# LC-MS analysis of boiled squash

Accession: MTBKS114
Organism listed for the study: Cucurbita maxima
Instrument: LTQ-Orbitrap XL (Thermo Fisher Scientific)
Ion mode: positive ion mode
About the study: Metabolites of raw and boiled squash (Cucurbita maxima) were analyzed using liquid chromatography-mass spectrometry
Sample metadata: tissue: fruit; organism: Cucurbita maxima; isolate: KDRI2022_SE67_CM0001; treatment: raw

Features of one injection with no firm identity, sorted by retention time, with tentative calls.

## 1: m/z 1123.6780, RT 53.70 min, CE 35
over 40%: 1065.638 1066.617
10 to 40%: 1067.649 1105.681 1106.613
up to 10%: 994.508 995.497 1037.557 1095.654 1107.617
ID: Best ion formula, uncertain: C60H92N8NaO11+. A better scan would help confirm this.

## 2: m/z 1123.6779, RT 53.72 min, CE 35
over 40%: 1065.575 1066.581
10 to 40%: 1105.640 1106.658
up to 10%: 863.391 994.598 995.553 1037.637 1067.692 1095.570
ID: Best ion formula, uncertain: C60H92N8NaO11+. A better scan would help confirm this. Much of the strong signal is not assigned to this ion.

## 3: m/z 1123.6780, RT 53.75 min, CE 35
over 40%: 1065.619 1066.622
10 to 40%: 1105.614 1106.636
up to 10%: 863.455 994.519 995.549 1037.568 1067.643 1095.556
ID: Likely formula C60H92N8O11 ([M+Na]+, ion C60H92N8NaO11+). A better scan would help confirm this. Confidence 0.81.
Peak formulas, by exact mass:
  m/z 994.519 C52H73N7NaO11+
  m/z 1037.568 C54H78N8NaO11+
  m/z 1065.619 C58H86N6NaO11+
  m/z 1066.622 C57H85N7NaO11+
Ranked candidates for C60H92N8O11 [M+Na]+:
  Aureobasidin A, CCC(C)C1NC(=O)C2CCCN2C(=O)C(Cc2ccccc2)N(C)C(=O)C(Cc2ccccc2)NC(=O)C(C(C)C)N(C)C(=O)C(C(C)CC)OC(=O)C(C(C)(C)O)N(C)C(=O)C(CC(C)C)NC(=O)C(C(C)C)N(C)C1=O: 29%
  other: 71%

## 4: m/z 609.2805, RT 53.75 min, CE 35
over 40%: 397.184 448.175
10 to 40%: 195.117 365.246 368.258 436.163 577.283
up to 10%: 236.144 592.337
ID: Tentatively Reserpine, COC(=O)C1C2CC3c4[nH]c5cc(OC)ccc5c4CCN3CC2CC(OC(=O)c2cc(OC)c(OC)c(OC)c2)C1OC (C33H40N2O9, [M+H]+). A better scan would help confirm this. Confidence 0.51.
Peak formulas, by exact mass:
  m/z 195.117 C15H15+
  m/z 236.144 C17H18N+
  m/z 368.258 C24H34NO2+
  m/z 397.184 C20H29O8+
  m/z 448.175 C26H26NO6+
Ranked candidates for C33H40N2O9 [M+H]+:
  Reserpine, COC(=O)C1C2CC3c4[nH]c5cc(OC)ccc5c4CCN3CC2CC(OC(=O)c2cc(OC)c(OC)c(OC)c2)C1OC: 51%
  Methoserpidine, COC(=O)C1C2CC3c4[nH]c5ccc(OC)cc5c4CCN3CC2CC(OC(=O)c2cc(OC)c(OC)c(OC)c2)C1OC: 13%
  other: 36%

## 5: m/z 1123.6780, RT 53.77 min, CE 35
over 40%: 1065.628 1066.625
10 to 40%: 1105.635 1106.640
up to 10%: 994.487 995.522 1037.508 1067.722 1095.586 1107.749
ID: Likely formula C60H92N8O11 ([M+Na]+, ion C60H92N8NaO11+). A better scan would help confirm this. Confidence 0.81.
Peak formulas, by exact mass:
  m/z 995.522 C51H72N8NaO11+
  m/z 1066.625 C57H85N7NaO11+
Ranked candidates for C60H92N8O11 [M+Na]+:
  Aureobasidin A, CCC(C)C1NC(=O)C2CCCN2C(=O)C(Cc2ccccc2)N(C)C(=O)C(Cc2ccccc2)NC(=O)C(C(C)C)N(C)C(=O)C(C(C)CC)OC(=O)C(C(C)(C)O)N(C)C(=O)C(CC(C)C)NC(=O)C(C(C)C)N(C)C1=O: 29%
  other: 71%

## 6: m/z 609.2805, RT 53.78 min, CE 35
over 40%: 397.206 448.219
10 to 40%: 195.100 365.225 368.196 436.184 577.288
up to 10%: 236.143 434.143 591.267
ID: [M+H]+ of C33H40N2O9; a weak lead is Reserpine, COC(=O)C1C2CC3c4[nH]c5cc(OC)ccc5c4CCN3CC2CC(OC(=O)c2cc(OC)c(OC)c(OC)c2)C1OC or something close to it. Class: Corynanthean-type alkaloids. Confidence 0.52.
Peak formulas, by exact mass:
  m/z 236.143 C17H18N+
Ranked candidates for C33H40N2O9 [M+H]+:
  Reserpine, COC(=O)C1C2CC3c4[nH]c5cc(OC)ccc5c4CCN3CC2CC(OC(=O)c2cc(OC)c(OC)c(OC)c2)C1OC: 32%
  Methoserpidine, COC(=O)C1C2CC3c4[nH]c5ccc(OC)cc5c4CCN3CC2CC(OC(=O)c2cc(OC)c(OC)c(OC)c2)C1OC: 9%
  other: 59%

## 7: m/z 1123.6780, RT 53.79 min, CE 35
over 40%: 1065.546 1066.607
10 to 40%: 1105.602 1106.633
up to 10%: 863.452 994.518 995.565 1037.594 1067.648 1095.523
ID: Best ion formula, uncertain: C60H92N8NaO11+. A better scan would help confirm this. Much of the strong signal is not assigned to this ion.

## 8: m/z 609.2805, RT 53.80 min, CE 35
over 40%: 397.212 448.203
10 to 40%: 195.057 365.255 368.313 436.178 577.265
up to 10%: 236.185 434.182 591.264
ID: [M+H]+ of C33H40N2O9; a weak lead is Reserpine, COC(=O)C1C2CC3c4[nH]c5cc(OC)ccc5c4CCN3CC2CC(OC(=O)c2cc(OC)c(OC)c(OC)c2)C1OC or something close to it. Confidence 0.67.
Peak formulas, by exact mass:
  m/z 236.185 C11H26NO4+
  m/z 397.212 C23H29N2O4+
  m/z 436.178 C25H26NO6+
  m/z 591.264 C33H39N2O8+
Ranked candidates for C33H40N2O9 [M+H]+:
  Reserpine, COC(=O)C1C2CC3c4[nH]c5cc(OC)ccc5c4CCN3CC2CC(OC(=O)c2cc(OC)c(OC)c(OC)c2)C1OC: 44%
  Methoserpidine, COC(=O)C1C2CC3c4[nH]c5ccc(OC)cc5c4CCN3CC2CC(OC(=O)c2cc(OC)c(OC)c(OC)c2)C1OC: 17%
  COC(=O)C1C2CC3c4[nH]c5cc(CO)ccc5c4CCN3CC2CC(OC(=O)c2cc(OC)c(OC)c(OC)c2)C1OC: 4%
  COc1cc(C(=O)OC2CC3CN4CCc5c([nH]c6cc(CO)ccc56)C4CC3C(COC=O)C2OC)cc(OC)c1OC: 3%
  other: 32%
